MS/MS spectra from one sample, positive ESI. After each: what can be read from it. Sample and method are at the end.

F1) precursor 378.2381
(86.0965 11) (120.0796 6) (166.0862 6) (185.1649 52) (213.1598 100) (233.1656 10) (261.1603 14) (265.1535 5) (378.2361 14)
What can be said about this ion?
Tentatively Ile-Val-Phe, CCC(C)C(N)C(=O)NC(C(=O)NC(Cc1ccccc1)C(=O)O)C(C)C or a related isomer (C20H31N3O4, [M+H]+). Class: Polypeptides. (p = 0.52). Retention time: 197 s.
Fragment ions: 86.0965: C5H12N+; 166.0862: C9H12NO2+; 185.1649: C10H21N2O+; 213.1598: C11H21N2O2+; 233.1656: C14H21N2O+; 261.1603: C15H21N2O2+; 265.1535: C14H21N2O3+; 378.2361: precursor
Chance of each structure for C20H31N3O4 [M+H]+: Ile-Val-Phe, CCC(C)C(N)C(=O)NC(C(=O)NC(Cc1ccccc1)C(=O)O)C(C)C 12%; Leu-Val-Phe, CC(C)CC(N)C(=O)NC(C(=O)NC(Cc1ccccc1)C(=O)O)C(C)C 10%; Val-Leu-Phe, CC(C)CC(NC(=O)C(N)C(C)C)C(=O)NC(Cc1ccccc1)C(=O)O 7%; Val-Ile-Phe, CCC(C)C(NC(=O)C(N)C(C)C)C(=O)NC(Cc1ccccc1)C(=O)O 6%; something else 65%

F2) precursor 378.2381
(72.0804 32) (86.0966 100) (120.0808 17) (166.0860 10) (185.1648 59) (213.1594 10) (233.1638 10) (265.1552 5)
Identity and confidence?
Tentatively Val-Ile-Phe, CCC(C)C(NC(=O)C(N)C(C)C)C(=O)NC(Cc1ccccc1)C(=O)O or a related isomer (C20H31N3O4, [M+H]+). Class: Polypeptides. (p = 0.52). Retention time: 197 s.
Fragment ions: 72.0804: C4H10N+; 86.0966: C5H12N+; 120.0808: C8H10N+; 166.0860: C9H12NO2+; 185.1648: C10H21N2O+; 213.1594: C11H21N2O2+; 233.1638: C14H21N2O+; 265.1552: C14H21N2O3+
Chance of each structure for C20H31N3O4 [M+H]+: Val-Leu-Phe, CC(C)CC(NC(=O)C(N)C(C)C)C(=O)NC(Cc1ccccc1)C(=O)O 19%; Val-Ile-Phe, CCC(C)C(NC(=O)C(N)C(C)C)C(=O)NC(Cc1ccccc1)C(=O)O 8%; something else 73%

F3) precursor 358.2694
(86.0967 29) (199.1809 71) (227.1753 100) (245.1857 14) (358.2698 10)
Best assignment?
Likely formula C18H35N3O4 ([M+H]+, ion C18H36N3O4+). (p = 0.99). Retention time: 197 s.
Fragment ions: 86.0967: C5H12N+; 199.1809: C11H23N2O+; 227.1753: C12H23N2O2+; 245.1857: C12H25N2O3+; 358.2698: precursor
Chance of each structure for C18H35N3O4 [M+H]+: Leu-leu-leu, CC(C)CC(N)C(=O)NC(CC(C)C)C(=O)NC(CC(C)C)C(=O)O 14%; Ile-Ile-Ile, CCC(C)C(N)C(=O)NC(C(=O)NC(C(=O)O)C(C)CC)C(C)CC 4%; Ile-Leu-Leu, CCC(C)C(N)C(=O)NC(CC(C)C)C(=O)NC(CC(C)C)C(=O)O 3%; Leu-Ile-Leu, CCC(C)C(NC(=O)C(N)CC(C)C)C(=O)NC(CC(C)C)C(=O)O 3%; something else 76%

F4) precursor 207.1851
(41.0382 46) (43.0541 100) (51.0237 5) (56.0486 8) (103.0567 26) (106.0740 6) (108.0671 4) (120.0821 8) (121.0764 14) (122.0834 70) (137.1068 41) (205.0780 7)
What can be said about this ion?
Ion formula probably C13H23N2+. (p = 0.89). Retention time: 198 s.
Fragment ions: 41.0382: C3H5+; 43.0541: C3H7+; 51.0237: C4H3+; 56.0486: C3H6N+; 121.0764: C7H9N2+ loss of C6H14; 122.0834: C7H10N2+•; 137.1068: C8H13N2+ loss of C5H10

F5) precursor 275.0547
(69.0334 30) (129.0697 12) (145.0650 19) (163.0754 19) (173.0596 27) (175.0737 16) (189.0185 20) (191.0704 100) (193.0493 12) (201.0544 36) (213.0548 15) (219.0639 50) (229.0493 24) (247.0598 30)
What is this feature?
Reads as metal adduct ion. (p = 0.63). Retention time: 199 s.

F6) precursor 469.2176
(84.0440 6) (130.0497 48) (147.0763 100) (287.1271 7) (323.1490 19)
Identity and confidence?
Likely formula C22H32N2O9 ([M+H]+, ion C22H33N2O9+). Class: Carboxylic acids and derivatives. (p = 0.84). Retention time: 199 s.
Fragment ions: 84.0440: C4H6NO+; 130.0497: C5H8NO3+; 147.0763: C5H11N2O3+; 287.1271: C17H19O4+; 323.1490: C17H23O6+

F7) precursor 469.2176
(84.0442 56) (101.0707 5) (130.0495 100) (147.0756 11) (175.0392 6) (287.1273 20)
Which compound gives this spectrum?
Likely formula C22H32N2O9 ([M+H]+, ion C22H33N2O9+). (p = 0.72). Retention time: 199 s.
Fragment ions: 84.0442: C4H6NO+; 101.0707: C4H9N2O+; 130.0495: C5H8NO3+; 147.0756: C5H11N2O3+; 175.0392: C10H7O3+; 287.1273: C17H19O4+

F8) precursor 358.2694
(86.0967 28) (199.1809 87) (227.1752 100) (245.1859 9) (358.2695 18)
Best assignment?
Likely formula C18H35N3O4 ([M+H]+, ion C18H36N3O4+). (p = 0.94). Retention time: 199 s.
Fragment ions: 86.0967: C5H12N+; 199.1809: C11H23N2O+; 227.1752: C12H23N2O2+; 245.1859: C12H25N2O3+; 358.2695: precursor
Chance of each structure for C18H35N3O4 [M+H]+: Leu-leu-leu, CC(C)CC(N)C(=O)NC(CC(C)C)C(=O)NC(CC(C)C)C(=O)O 15%; Ile-Ile-Ile, CCC(C)C(N)C(=O)NC(C(=O)NC(C(=O)O)C(C)CC)C(C)CC 4%; something else 81%

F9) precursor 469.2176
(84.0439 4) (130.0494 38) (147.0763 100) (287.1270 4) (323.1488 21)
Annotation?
Likely formula C22H32N2O9 ([M+H]+, ion C22H33N2O9+). Class: Carboxylic acids and derivatives. (p = 0.84). Retention time: 200 s.
Fragment ions: 84.0439: C4H6NO+; 130.0494: C5H8NO3+; 147.0763: C5H11N2O3+; 287.1270: C17H19O4+; 323.1488: C17H23O6+

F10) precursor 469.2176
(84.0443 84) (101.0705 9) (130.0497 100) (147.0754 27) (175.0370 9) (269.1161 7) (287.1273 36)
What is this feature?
Likely formula C22H32N2O9 ([M+H]+, ion C22H33N2O9+). Class: Carboxylic acids and derivatives. (p = 0.72). Retention time: 200 s.
Fragment ions: 84.0443: C4H6NO+; 101.0705: C4H9N2O+; 130.0497: C5H8NO3+; 147.0754: C5H11N2O3+; 287.1273: C17H19O4+

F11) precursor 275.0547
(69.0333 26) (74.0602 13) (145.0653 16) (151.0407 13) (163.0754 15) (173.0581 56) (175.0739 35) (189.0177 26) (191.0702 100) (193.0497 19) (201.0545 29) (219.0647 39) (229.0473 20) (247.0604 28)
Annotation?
Reads as metal adduct ion. (p = 0.63). Retention time: 200 s.

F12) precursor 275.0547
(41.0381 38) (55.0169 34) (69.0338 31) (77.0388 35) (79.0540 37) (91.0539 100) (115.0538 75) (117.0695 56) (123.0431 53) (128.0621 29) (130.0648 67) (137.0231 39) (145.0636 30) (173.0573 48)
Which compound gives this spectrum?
Ion formula probably C14H11O6+. (p = 0.74). Retention time: 201 s.
Fragment ions: 41.0381: C3H5+; 55.0169: C3H3O+; 69.0338: C4H5O+; 77.0388: C6H5+; 79.0540: C6H7+; 91.0539: C7H7+; 115.0538: C9H7+; 123.0431: C7H7O2+; 128.0621: C10H8+•; 137.0231: C7H5O3+

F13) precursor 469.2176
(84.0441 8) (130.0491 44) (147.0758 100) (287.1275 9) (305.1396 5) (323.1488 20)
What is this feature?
Likely formula C22H32N2O9 ([M+H]+, ion C22H33N2O9+). Class: Carboxylic acids and derivatives. (p = 0.84). Retention time: 202 s.
Fragment ions: 84.0441: C4H6NO+; 130.0491: C5H8NO3+; 147.0758: C5H11N2O3+; 287.1275: C17H19O4+; 323.1488: C17H23O6+

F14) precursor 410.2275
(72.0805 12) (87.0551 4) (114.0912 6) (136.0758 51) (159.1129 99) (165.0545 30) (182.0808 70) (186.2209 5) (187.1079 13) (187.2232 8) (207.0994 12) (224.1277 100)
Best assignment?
Likely formula C20H31N3O6 ([M+H]+, ion C20H32N3O6+). A better scan would help confirm this. (p = 0.90). Retention time: 202 s.
Fragment ions: 72.0805: C4H10N+; 87.0551: C3H7N2O+; 114.0912: C6H12NO+; 136.0758: C8H10NO+; 159.1129: C7H15N2O2+; 165.0545: C9H9O3+; 182.0808: C9H12NO3+; 186.2209: C12H28N+; 187.1079: C8H15N2O3+; 207.0994: C10H13N3O2+•; 224.1277: C12H18NO3+

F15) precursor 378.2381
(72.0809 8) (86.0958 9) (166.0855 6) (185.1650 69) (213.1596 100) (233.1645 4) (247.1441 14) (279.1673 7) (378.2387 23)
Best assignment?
Tentatively Ile-Val-Phe, CCC(C)C(N)C(=O)NC(C(=O)NC(Cc1ccccc1)C(=O)O)C(C)C or a related isomer (C20H31N3O4, [M+H]+). (p = 0.52). Retention time: 202 s.
Fragment ions: 72.0809: C4H10N+; 86.0958: C5H12N+; 166.0855: C9H12NO2+; 185.1650: C10H21N2O+; 213.1596: C11H21N2O2+; 233.1645: C14H21N2O+; 247.1441: C14H19N2O2+; 378.2387: precursor
Chance of each structure for C20H31N3O4 [M+H]+: Ile-Val-Phe, CCC(C)C(N)C(=O)NC(C(=O)NC(Cc1ccccc1)C(=O)O)C(C)C 12%; Leu-Val-Phe, CC(C)CC(N)C(=O)NC(C(=O)NC(Cc1ccccc1)C(=O)O)C(C)C 10%; Val-Leu-Phe, CC(C)CC(NC(=O)C(N)C(C)C)C(=O)NC(Cc1ccccc1)C(=O)O 7%; Val-Ile-Phe, CCC(C)C(NC(=O)C(N)C(C)C)C(=O)NC(Cc1ccccc1)C(=O)O 6%; something else 65%

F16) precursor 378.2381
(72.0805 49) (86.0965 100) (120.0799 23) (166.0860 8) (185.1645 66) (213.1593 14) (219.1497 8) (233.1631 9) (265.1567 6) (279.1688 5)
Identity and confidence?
Tentatively Val-Ile-Phe, CCC(C)C(NC(=O)C(N)C(C)C)C(=O)NC(Cc1ccccc1)C(=O)O or a related isomer (C20H31N3O4, [M+H]+). Class: Polypeptides. (p = 0.52). Retention time: 202 s.
Fragment ions: 72.0805: C4H10N+; 86.0965: C5H12N+; 120.0799: C8H10N+; 166.0860: C9H12NO2+; 185.1645: C10H21N2O+; 213.1593: C11H21N2O2+; 219.1497: C13H19N2O+; 279.1688: C15H23N2O3+ loss of C5H9NO
Chance of each structure for C20H31N3O4 [M+H]+: Val-Leu-Phe, CC(C)CC(NC(=O)C(N)C(C)C)C(=O)NC(Cc1ccccc1)C(=O)O 19%; Val-Ile-Phe, CCC(C)C(NC(=O)C(N)C(C)C)C(=O)NC(Cc1ccccc1)C(=O)O 8%; something else 73%

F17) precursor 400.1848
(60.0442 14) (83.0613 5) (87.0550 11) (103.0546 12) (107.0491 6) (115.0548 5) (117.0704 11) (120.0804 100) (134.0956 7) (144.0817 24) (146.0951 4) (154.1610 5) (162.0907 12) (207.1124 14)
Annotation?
Small ions: 134.0956 C9H12N+, 120.0804 C8H10N+, 117.0704 C9H9+, 107.0491 C7H7O+, 103.0546 C8H7+, 87.0550 C3H7N2O+, 60.0442 C2H6NO+. Commonly read as 120.0804 (phenylalanine immonium), though other structures fit. Retention time: 203 s.

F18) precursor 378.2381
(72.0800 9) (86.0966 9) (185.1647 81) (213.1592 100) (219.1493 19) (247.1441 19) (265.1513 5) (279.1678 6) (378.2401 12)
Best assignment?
Tentatively Ile-Val-Phe, CCC(C)C(N)C(=O)NC(C(=O)NC(Cc1ccccc1)C(=O)O)C(C)C or a related isomer (C20H31N3O4, [M+H]+). Class: Polypeptides. (p = 0.52). Retention time: 204 s.
Fragment ions: 72.0800: C4H10N+; 86.0966: C5H12N+; 185.1647: C10H21N2O+; 213.1592: C11H21N2O2+; 219.1493: C13H19N2O+; 247.1441: C14H19N2O2+; 378.2401: precursor
Chance of each structure for C20H31N3O4 [M+H]+: Ile-Val-Phe, CCC(C)C(N)C(=O)NC(C(=O)NC(Cc1ccccc1)C(=O)O)C(C)C 12%; Leu-Val-Phe, CC(C)CC(N)C(=O)NC(C(=O)NC(Cc1ccccc1)C(=O)O)C(C)C 10%; Val-Leu-Phe, CC(C)CC(NC(=O)C(N)C(C)C)C(=O)NC(Cc1ccccc1)C(=O)O 7%; Val-Ile-Phe, CCC(C)C(NC(=O)C(N)C(C)C)C(=O)NC(Cc1ccccc1)C(=O)O 6%; something else 65%

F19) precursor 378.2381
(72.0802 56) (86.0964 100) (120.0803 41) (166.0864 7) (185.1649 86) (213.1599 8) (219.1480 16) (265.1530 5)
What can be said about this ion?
Tentatively Val-Ile-Phe, CCC(C)C(NC(=O)C(N)C(C)C)C(=O)NC(Cc1ccccc1)C(=O)O or a related isomer (C20H31N3O4, [M+H]+). Class: Polypeptides. (p = 0.52). Retention time: 204 s.
Fragment ions: 72.0802: C4H10N+; 86.0964: C5H12N+; 120.0803: C8H10N+; 166.0864: C9H12NO2+; 185.1649: C10H21N2O+; 213.1599: C11H21N2O2+; 219.1480: C13H19N2O+
Chance of each structure for C20H31N3O4 [M+H]+: Val-Leu-Phe, CC(C)CC(NC(=O)C(N)C(C)C)C(=O)NC(Cc1ccccc1)C(=O)O 19%; Val-Ile-Phe, CCC(C)C(NC(=O)C(N)C(C)C)C(=O)NC(Cc1ccccc1)C(=O)O 8%; something else 73%

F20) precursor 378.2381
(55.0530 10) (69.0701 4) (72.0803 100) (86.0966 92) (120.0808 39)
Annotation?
Tentatively Val-Ile-Phe, CCC(C)C(NC(=O)C(N)C(C)C)C(=O)NC(Cc1ccccc1)C(=O)O or a related isomer (C20H31N3O4, [M+H]+). (p = 0.52). Retention time: 204 s.
Fragment ions: 69.0701: C5H9+; 72.0803: C4H10N+; 86.0966: C5H12N+; 120.0808: C8H10N+

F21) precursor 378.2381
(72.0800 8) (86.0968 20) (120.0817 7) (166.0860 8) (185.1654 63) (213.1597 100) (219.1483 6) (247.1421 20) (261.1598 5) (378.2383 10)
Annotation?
Tentatively Ile-Val-Phe, CCC(C)C(N)C(=O)NC(C(=O)NC(Cc1ccccc1)C(=O)O)C(C)C or a related isomer (C20H31N3O4, [M+H]+). Class: Polypeptides. (p = 0.52). Retention time: 205 s.
Fragment ions: 72.0800: C4H10N+; 86.0968: C5H12N+; 166.0860: C9H12NO2+; 185.1654: C10H21N2O+; 213.1597: C11H21N2O2+; 219.1483: C13H19N2O+; 261.1598: C15H21N2O2+; 378.2383: precursor
Chance of each structure for C20H31N3O4 [M+H]+: Ile-Val-Phe, CCC(C)C(N)C(=O)NC(C(=O)NC(Cc1ccccc1)C(=O)O)C(C)C 12%; Leu-Val-Phe, CC(C)CC(N)C(=O)NC(C(=O)NC(Cc1ccccc1)C(=O)O)C(C)C 10%; Val-Leu-Phe, CC(C)CC(NC(=O)C(N)C(C)C)C(=O)NC(Cc1ccccc1)C(=O)O 7%; Val-Ile-Phe, CCC(C)C(NC(=O)C(N)C(C)C)C(=O)NC(Cc1ccccc1)C(=O)O 6%; something else 65%

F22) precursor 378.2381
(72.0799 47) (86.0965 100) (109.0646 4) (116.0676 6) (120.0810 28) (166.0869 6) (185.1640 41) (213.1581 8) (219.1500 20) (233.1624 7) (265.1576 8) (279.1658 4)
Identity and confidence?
Tentatively Val-Ile-Phe, CCC(C)C(NC(=O)C(N)C(C)C)C(=O)NC(Cc1ccccc1)C(=O)O or a related isomer (C20H31N3O4, [M+H]+). Class: Polypeptides. (p = 0.52). Retention time: 205 s.
Fragment ions: 72.0799: C4H10N+; 86.0965: C5H12N+; 109.0646: C7H9O+; 120.0810: C8H10N+; 166.0869: C9H12NO2+; 185.1640: C10H21N2O+; 219.1500: C13H19N2O+; 265.1576: C19H21O+
Chance of each structure for C20H31N3O4 [M+H]+: Val-Leu-Phe, CC(C)CC(NC(=O)C(N)C(C)C)C(=O)NC(Cc1ccccc1)C(=O)O 19%; Val-Ile-Phe, CCC(C)C(NC(=O)C(N)C(C)C)C(=O)NC(Cc1ccccc1)C(=O)O 8%; something else 73%

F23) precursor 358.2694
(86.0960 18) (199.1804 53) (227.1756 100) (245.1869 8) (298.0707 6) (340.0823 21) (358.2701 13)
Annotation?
Likely formula C18H35N3O4 ([M+H]+, ion C18H36N3O4+). (p = 0.96). Retention time: 205 s.
Fragment ions: 86.0960: C5H12N+; 199.1804: C11H23N2O+; 227.1756: C12H23N2O2+; 245.1869: C12H25N2O3+; 358.2701: precursor
Chance of each structure for C18H35N3O4 [M+H]+: Leu-leu-leu, CC(C)CC(N)C(=O)NC(CC(C)C)C(=O)NC(CC(C)C)C(=O)O 14%; Ile-Ile-Ile, CCC(C)C(N)C(=O)NC(C(=O)NC(C(=O)O)C(C)CC)C(C)CC 4%; Ile-Leu-Leu, CCC(C)C(N)C(=O)NC(CC(C)C)C(=O)NC(CC(C)C)C(=O)O 3%; Leu-Ile-Leu, CCC(C)C(NC(=O)C(N)CC(C)C)C(=O)NC(CC(C)C)C(=O)O 3%; something else 76%

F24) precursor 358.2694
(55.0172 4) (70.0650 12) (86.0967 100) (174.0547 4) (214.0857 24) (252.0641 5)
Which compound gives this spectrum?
Likely formula C18H35N3O4 ([M+H]+, ion C18H36N3O4+). A better scan would help confirm this. (p = 0.93). Retention time: 205 s.
Fragment ions: 55.0172: C3H3O+; 70.0650: C4H8N+; 86.0967: C5H12N+; 174.0547: C10H8NO2+
Chance of each structure for C18H35N3O4 [M+H]+: Leu-leu-leu, CC(C)CC(N)C(=O)NC(CC(C)C)C(=O)NC(CC(C)C)C(=O)O 12%; Ile-Ile-Ile, CCC(C)C(N)C(=O)NC(C(=O)NC(C(=O)O)C(C)CC)C(C)CC 4%; Ile-Leu-Leu, CCC(C)C(N)C(=O)NC(CC(C)C)C(=O)NC(CC(C)C)C(=O)O 3%; Leu-Ile-Leu, CCC(C)C(NC(=O)C(N)CC(C)C)C(=O)NC(CC(C)C)C(=O)O 3%; something else 78%

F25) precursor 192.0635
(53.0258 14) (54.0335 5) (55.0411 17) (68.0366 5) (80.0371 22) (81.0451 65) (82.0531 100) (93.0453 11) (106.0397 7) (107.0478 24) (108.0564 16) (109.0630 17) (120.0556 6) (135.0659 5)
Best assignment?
Small ions: 120.0556 C6H6N3+, 81.0451 C4H5N2+, 54.0335 C3H4N+. Retention time: 207 s.

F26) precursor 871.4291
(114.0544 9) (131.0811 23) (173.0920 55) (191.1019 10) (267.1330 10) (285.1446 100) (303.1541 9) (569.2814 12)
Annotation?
Likely formula C39H62N6O16 ([M+H]+, ion C39H63N6O16+). (p = 0.80). Retention time: 208 s.
Fragment ions: 114.0544: C5H8NO2+; 131.0811: C5H11N2O2+; 173.0920: C7H13N2O3+; 191.1019: C7H15N2O4+; 267.1330: C13H19N2O4+; 303.1541: C13H23N2O6+
Chance of each structure for C39H62N6O16 [M+H]+: CC(=O)NC(CCCN(O)C(=O)C=C(C)CCOC(=O)C(CCCN(O)C(=O)C=C(C)CCOC(=O)C(CCCN(O)C(=O)C=C(C)CCO)NC(C)=O)NC(C)=O)C(=O)O (in silico) 18%; something else 82%

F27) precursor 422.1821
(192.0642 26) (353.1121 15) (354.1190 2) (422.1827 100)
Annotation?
No confident match or formula. Retention time: 208 s.

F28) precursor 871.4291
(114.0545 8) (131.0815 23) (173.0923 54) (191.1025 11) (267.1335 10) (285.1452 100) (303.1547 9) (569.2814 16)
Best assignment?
Likely formula C39H62N6O16 ([M+H]+, ion C39H63N6O16+). (p = 0.80). Retention time: 209 s.
Fragment ions: 114.0545: C5H8NO2+; 131.0815: C5H11N2O2+; 173.0923: C7H13N2O3+; 191.1025: C7H15N2O4+; 267.1335: C13H19N2O4+
Chance of each structure for C39H62N6O16 [M+H]+: CC(=O)NC(CCCN(O)C(=O)C=C(C)CCOC(=O)C(CCCN(O)C(=O)C=C(C)CCOC(=O)C(CCCN(O)C(=O)C=C(C)CCO)NC(C)=O)NC(C)=O)C(=O)O (in silico) 18%; something else 82%

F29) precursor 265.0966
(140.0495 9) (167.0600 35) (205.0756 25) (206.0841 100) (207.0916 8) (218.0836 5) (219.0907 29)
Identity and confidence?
[M+H]+ of C16H12N2O2, probably Perlolyrine, OCc1ccc(-c2nccc3c2[nH]c2ccccc23)o1. (p = 0.77). Retention time: 210 s.
Fragment ions: 140.0495: C10H6N+; 167.0600: C11H7N2+ (piece *c1nccc2c1[nH]c1ccccc12); 205.0756: C14H9N2+ loss of C2H4O2; 206.0841: C14H10N2+•; 207.0916: C14H11N2+ loss of C2H2O2; 219.0907: C15H11N2+ loss of CH2O2
Chance of each structure for C16H12N2O2 [M+H]+: Perlolyrine, OCc1ccc(-c2nccc3c2[nH]c2ccccc23)o1 77%; [2-(9H-pyrido[3,4-b]indol-1-yl)furan-3-yl]methanol, OCc1ccoc1-c1nccc2c1[nH]c1ccccc12 3%; something else 20%

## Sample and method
Species: Penicillium atrosanguineum
MS platform: 6545 Q-TOF LC/MS
Preparation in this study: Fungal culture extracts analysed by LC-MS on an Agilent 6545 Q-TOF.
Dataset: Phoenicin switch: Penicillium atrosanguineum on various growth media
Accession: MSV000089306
